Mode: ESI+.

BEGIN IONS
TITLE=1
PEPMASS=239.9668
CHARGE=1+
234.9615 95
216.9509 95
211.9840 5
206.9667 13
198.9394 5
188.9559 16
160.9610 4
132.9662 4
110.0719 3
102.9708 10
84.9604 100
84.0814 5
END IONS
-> Likely inorganic or metal-containing ion. RT 0.3 min.

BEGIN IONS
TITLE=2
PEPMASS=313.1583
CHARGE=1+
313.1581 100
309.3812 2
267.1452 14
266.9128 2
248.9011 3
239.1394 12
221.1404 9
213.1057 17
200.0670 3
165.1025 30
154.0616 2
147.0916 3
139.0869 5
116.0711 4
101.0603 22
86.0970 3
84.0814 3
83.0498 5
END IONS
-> Low-mass fragments fit 147.0916 C9H11N2+, 139.0869 C7H11N2O+, 116.0711 C5H10NO2+, 101.0603 C5H9O2+, 86.0970 C5H12N+, 84.0814 C5H10N+, 83.0498 C5H7O+. Ranked ion formulas (unconfirmed): C15H25N2O3S+ 0.44. RT 3.3 min.

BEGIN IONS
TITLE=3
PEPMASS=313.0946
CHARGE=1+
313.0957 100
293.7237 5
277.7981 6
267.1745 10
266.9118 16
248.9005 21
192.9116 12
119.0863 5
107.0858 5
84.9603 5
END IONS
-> Low-mass fragments fit 119.0863 C9H11+, 107.0858 C8H11+. RT 6.7 min.

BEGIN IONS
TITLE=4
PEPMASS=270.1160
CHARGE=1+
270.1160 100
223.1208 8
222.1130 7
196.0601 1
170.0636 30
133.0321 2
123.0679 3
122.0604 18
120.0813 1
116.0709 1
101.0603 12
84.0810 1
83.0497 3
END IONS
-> Losses from the precursor: CH4S to 222.1130. Low-mass fragments fit 122.0604 C7H8NO+, 101.0603 C5H9O2+, 83.0497 C5H7O+. Ranked ion formulas (unconfirmed): C13H20NO3S+ 0.88. If right, neutral C13H19NO3S, [M+H]+. RT 3.7 min.

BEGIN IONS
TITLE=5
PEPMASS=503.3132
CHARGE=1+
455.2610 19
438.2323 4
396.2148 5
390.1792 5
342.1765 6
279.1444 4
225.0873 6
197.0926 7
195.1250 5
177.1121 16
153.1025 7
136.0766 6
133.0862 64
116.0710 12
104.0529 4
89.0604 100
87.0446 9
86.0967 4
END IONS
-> Low-mass fragments fit 136.0766 C8H10NO+, 133.0862 C6H13O3+, 116.0710 C5H10NO2+, 89.0604 C4H9O2+, 87.0446 C4H7O2+. Often a marker: 133.0862 (polyethylene glycol unit), 89.0604 (polyethylene glycol unit); isomers are possible. RT 4.2 min.

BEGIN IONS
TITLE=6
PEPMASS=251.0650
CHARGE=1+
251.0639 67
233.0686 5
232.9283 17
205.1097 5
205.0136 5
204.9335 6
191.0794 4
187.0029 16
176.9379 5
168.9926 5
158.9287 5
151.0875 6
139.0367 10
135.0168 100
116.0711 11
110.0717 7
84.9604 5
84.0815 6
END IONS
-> Tentatively deoxyuridine, O=c1ccn(C2CC(O)C(CO)O2)c(=O)[nH]1 (C9H12N2O5, [M+Na]+). Class: Pyrimidine nucleosides. RT 0.7 min.
Possible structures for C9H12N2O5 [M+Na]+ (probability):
deoxyuridine, O=c1ccn(C2CC(O)C(CO)O2)c(=O)[nH]1 (50%)
not listed (50%)

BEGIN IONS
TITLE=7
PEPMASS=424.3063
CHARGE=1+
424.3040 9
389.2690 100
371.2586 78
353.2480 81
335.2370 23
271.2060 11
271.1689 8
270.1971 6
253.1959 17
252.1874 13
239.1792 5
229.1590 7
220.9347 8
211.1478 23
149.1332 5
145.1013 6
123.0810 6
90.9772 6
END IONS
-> Losses from the precursor: H2O + NH3 to 389.2690. Tentatively 3-alpha-7-beta-12-keto, CC(CCC(=O)O)C1CCC2C3C(O)CC4CC(O)CCC4(C)C3CC(=O)C12C (C24H38O5, [M+NH4]+). Class: Steroids and steroid derivatives. RT 5.5 min.
Possible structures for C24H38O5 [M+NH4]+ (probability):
3-alpha-7-beta-12-keto, CC(CCC(=O)O)C1CCC2C3C(O)CC4CC(O)CCC4(C)C3CC(=O)C12C (50%)
CC(CCC(=O)O)C1CCC2C3CC(O)C4CC(O)CCC4(C)C3CC(=O)C12C (4%)
not listed (46%)

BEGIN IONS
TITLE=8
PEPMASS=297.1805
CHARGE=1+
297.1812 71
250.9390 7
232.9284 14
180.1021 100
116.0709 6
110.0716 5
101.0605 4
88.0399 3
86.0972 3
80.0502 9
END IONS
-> Low-mass fragments fit 116.0709 C5H10NO2+, 80.0502 C5H6N+. Ranked ion formulas (unconfirmed): C15H25N2O4+ 0.86. If right, neutral C15H24N2O4, [M+H]+. RT 3.6 min.

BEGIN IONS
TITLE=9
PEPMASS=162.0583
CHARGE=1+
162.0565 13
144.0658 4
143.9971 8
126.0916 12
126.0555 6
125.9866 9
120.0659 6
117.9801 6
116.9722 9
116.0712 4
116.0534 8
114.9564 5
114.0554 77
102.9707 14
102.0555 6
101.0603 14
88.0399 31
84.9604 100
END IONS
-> Losses from the precursor: CH4S to 114.0554. Ion formula probably C6H12NO2S+. Possibly formed in the source. RT 0.5 min.

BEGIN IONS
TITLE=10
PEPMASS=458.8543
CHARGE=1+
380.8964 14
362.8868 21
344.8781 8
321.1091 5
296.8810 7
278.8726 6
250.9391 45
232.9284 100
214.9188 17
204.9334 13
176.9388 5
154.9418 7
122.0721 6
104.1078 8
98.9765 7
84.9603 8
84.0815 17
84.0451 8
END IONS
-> Likely inorganic or metal-containing ion. RT 0.4 min.

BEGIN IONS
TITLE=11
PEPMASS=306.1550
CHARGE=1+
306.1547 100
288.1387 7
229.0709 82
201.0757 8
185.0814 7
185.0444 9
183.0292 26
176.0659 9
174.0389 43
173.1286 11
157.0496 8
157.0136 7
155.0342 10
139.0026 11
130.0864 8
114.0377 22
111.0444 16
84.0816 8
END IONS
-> Ion formula probably C13H24NO7+. RT 0.7 min.

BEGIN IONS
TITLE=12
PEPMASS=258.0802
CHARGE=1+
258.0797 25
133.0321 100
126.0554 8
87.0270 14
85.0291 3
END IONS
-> Low-mass fragments fit 126.0554 C6H8NO2+. Ranked ion formulas (unconfirmed): C11H16NO4S+ 0.66. If right, neutral C11H15NO4S, [M+H]+. RT 3.1 min.

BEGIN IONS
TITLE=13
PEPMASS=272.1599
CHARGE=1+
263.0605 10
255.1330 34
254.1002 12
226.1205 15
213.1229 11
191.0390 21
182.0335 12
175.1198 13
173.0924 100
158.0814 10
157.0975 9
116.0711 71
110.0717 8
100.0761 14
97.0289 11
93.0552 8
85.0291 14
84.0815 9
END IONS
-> Losses from the precursor: NH3 to 255.1330. Low-mass fragments fit 173.0924 C7H13N2O3+, 157.0975 C7H13N2O2+, 116.0711 C5H10NO2+, 100.0761 C5H10NO+, 97.0289 C5H5O2+, 93.0552 C3H9O3+, 85.0291 C4H5O2+, 84.0815 C5H10N+. RT 0.4 min.

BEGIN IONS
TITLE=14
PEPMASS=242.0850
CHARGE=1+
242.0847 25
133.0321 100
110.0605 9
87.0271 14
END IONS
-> Ion formula probably C11H16NO3S+. RT 2.6 min.

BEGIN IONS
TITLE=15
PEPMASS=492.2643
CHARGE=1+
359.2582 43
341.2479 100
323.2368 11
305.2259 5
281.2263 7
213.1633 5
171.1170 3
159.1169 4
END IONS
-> Ion C23H42NO8S+, likely [M+NH4]+ of C23H38O8S; structure open. RT 6.0 min.

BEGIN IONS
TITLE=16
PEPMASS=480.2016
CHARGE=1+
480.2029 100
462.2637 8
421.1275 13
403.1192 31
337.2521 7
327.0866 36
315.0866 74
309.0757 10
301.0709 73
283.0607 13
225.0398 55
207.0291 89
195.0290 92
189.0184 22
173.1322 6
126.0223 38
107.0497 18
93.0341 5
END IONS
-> Losses from the precursor: C3H9N to 421.1275. Low-mass fragments fit 107.0497 C7H7O+, 93.0341 C6H5O+. Ranked ion formulas (unconfirmed): C19H34N3O9S+ 0.14. RT 5.7 min.

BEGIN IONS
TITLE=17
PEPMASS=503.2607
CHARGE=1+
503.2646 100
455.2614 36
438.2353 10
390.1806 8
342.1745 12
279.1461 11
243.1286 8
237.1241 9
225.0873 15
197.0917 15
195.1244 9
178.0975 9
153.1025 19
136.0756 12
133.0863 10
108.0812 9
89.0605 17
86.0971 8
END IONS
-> Low-mass fragments fit 153.1025 C8H13N2O+, 133.0863 C6H13O3+, 108.0812 C7H10N+, 89.0605 C4H9O2+, 86.0971 C5H12N+. Often a marker: 133.0863 (polyethylene glycol unit), 89.0605 (polyethylene glycol unit), 86.0971 (leucine or isoleucine immonium); isomers are possible. RT 4.2 min.

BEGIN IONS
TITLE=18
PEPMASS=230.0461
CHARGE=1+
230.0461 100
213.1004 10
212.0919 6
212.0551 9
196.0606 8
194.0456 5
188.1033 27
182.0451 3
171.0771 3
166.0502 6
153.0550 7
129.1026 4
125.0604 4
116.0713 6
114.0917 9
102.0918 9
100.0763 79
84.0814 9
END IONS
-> Tentatively 2-(carboxymethylamino)-4-methylsulfanylbutanoic acid, CSCCC(NCC(=O)O)C(=O)O (C7H13NO4S, [M+Na]+). Class: Carboxylic acids and derivatives. This ion alone may not settle the call. RT 0.5 min.

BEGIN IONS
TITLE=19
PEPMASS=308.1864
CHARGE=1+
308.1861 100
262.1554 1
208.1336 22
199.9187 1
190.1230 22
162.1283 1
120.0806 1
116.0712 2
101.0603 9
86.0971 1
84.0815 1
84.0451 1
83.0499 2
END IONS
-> Ion formula probably C17H26NO4+. RT 3.8 min.

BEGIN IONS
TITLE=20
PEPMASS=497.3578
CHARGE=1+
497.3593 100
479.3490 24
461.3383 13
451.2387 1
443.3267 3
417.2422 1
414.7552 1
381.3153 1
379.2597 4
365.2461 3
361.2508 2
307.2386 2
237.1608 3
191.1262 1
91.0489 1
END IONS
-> Losses from the precursor: H2O to 479.3490, 2 H2O to 461.3383, 3 H2O to 443.3267. Ion formula probably C27H49N2O6+. RT 6.6 min.

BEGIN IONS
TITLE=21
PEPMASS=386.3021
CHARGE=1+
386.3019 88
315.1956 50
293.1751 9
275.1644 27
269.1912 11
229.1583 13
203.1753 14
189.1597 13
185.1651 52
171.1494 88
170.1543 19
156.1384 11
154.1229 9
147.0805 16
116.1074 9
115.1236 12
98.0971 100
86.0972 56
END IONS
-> Low-mass fragments fit 154.1229 C9H16NO+, 116.1074 C6H14NO+, 115.1236 C6H15N2+, 98.0971 C6H12N+, 86.0972 C5H12N+. Often a marker: 86.0972 (leucine or isoleucine immonium); isomers are possible. Ranked ion formulas (unconfirmed): C20H40N3O4+ 0.32. RT 5.5 min.

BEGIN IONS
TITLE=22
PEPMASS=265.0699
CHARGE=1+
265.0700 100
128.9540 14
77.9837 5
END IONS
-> The ion is C12H10N4NaO2+. This ion alone may not settle the call. RT 4.8 min.

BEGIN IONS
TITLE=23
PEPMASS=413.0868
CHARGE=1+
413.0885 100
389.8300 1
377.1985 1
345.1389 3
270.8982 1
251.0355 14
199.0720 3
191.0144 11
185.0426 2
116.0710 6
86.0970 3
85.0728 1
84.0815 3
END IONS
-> Losses from the precursor: C6H10O5 to 251.0355. Low-mass fragments fit 116.0710 C5H10NO2+, 86.0970 C5H12N+, 84.0815 C5H10N+. Often a marker: 86.0970 (leucine or isoleucine immonium), 84.0815 (lysine or pipecolate immonium); isomers are possible. Ranked ion formulas (unconfirmed): C13H21N2O11S+ 0.72. If right, neutral C13H20N2O11S, [M+H]+. RT 3.5 min.

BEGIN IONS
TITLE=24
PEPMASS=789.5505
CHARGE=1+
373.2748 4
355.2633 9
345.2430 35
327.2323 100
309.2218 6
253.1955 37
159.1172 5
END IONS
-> Ion formula probably C46H77O10+. A better scan would help confirm this. RT 6.9 min.
Possible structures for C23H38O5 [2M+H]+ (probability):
Norcholic acid, CC(CC(=O)O)C1CCC2C3C(O)CC4CC(O)CCC4(C)C3CC(O)C12C (30%)
Noravicholic acid, CC(CC(=O)O)C1C(O)CC2C3C(O)CC4CC(O)CCC4(C)C3CCC21C (10%)
not listed (60%)

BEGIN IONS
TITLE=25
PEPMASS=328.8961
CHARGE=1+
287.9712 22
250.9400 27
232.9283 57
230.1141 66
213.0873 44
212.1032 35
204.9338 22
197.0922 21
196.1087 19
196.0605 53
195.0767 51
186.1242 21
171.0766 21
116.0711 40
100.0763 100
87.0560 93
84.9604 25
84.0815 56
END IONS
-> Low-mass fragments fit 116.0711 C5H10NO2+, 100.0763 C5H10NO+, 87.0560 C3H7N2O+, 84.0815 C5H10N+. Often a marker: 84.0815 (lysine or pipecolate immonium); isomers are possible. RT 0.4 min.

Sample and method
Sample origin: Mus musculus
Instrument: Q Exactive
Time: day 96
Extract: methanol-water (4:1)
Material: feces
Health: healthy
Method: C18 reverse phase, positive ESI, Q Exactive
Treatment: normal chow diet (control)
Study: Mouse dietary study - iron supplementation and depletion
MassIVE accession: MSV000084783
